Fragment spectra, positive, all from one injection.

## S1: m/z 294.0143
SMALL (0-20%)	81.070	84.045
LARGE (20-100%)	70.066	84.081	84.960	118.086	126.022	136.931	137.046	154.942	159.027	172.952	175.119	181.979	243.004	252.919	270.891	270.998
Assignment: Small ions: 84.081 C5H10N+, 81.070 C6H9+, 70.066 C4H8N+. Commonly read as 84.081 (lysine or pipecolate immonium), 70.066 (proline immonium), though other structures fit. Retention 77 s.

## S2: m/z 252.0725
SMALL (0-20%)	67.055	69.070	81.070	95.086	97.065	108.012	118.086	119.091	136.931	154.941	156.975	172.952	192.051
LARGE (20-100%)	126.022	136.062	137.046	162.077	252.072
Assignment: Neutral losses: C2H4O2 to 192.051. Ion formula probably C9H10N5O4+. Confidence 0.52. Retention 40 s.
Candidates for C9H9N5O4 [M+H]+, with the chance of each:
  0.15 2-(6-aminopurin-9-yl)butanedioic acid, Nc1ncnc2c1ncn2C(CC(=O)O)C(=O)O
  0.08 2-(9H-purin-6-ylamino)butanedioic acid, O=C(O)CC(Nc1ncnc2[nH]cnc12)C(=O)O
  0.77 not listed

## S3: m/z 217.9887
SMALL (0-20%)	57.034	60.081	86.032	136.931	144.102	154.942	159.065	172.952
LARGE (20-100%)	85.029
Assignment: Unknown. Retention 24 s.

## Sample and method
Source: Mus musculus
Instrument: Q Exactive
Preparation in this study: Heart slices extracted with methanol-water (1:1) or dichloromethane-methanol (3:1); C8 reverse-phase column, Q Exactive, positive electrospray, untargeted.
Latitude and longitude as deposited: 35.19 N, 97.44 W
Extract: methanol-water (1:1)
Material: heart slices
Method: C8 column, positive mode, Q Exactive
Project: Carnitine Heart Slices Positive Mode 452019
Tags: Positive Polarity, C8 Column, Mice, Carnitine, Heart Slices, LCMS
